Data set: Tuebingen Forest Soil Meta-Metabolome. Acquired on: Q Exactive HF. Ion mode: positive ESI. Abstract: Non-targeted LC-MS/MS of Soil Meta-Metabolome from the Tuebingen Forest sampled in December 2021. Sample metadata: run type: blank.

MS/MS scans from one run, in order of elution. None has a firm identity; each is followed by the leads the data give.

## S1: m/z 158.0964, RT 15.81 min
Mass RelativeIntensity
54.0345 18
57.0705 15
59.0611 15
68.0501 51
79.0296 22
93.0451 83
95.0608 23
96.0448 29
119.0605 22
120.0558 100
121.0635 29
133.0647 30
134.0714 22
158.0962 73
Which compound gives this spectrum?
Fragments with one fitting formula: 68.0501 C4H6N+, 57.0705 C4H9+.

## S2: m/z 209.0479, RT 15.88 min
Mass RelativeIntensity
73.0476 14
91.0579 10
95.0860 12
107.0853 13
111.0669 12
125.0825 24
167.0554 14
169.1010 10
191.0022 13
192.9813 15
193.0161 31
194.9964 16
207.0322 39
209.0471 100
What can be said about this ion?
Fragments with one fitting formula: 111.0669 C4H7N4+.

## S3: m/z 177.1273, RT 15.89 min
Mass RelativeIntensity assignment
56.0501 30
59.0499 38 C3H7O+
88.0221 49
91.0545 16 C7H7+
93.0701 18 C7H9+
95.0608 35
95.0857 22 C7H11+
107.0857 21 C8H11+
121.1013 27 C9H13+
131.0855 20 C10H11+
133.1010 17 C10H13+
137.0822 100
147.0436 14
177.1268 60 C12H17O+ precursor
What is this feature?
The ion is C12H17O+. (p = 1.00)

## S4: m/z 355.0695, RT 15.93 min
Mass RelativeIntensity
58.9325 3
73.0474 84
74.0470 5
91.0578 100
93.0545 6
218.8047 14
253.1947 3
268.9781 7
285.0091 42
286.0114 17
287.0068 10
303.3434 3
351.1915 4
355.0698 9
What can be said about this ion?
Likely siloxane background ion. (p = 0.95)

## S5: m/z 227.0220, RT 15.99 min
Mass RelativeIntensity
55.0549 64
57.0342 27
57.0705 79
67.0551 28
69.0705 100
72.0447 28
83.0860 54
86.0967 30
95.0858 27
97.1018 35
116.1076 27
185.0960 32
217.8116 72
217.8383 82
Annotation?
Fragments with one fitting formula: 72.0447 C3H6NO+, 69.0705 C5H9+, 57.0705 C4H9+, 57.0342 C3H5O+.
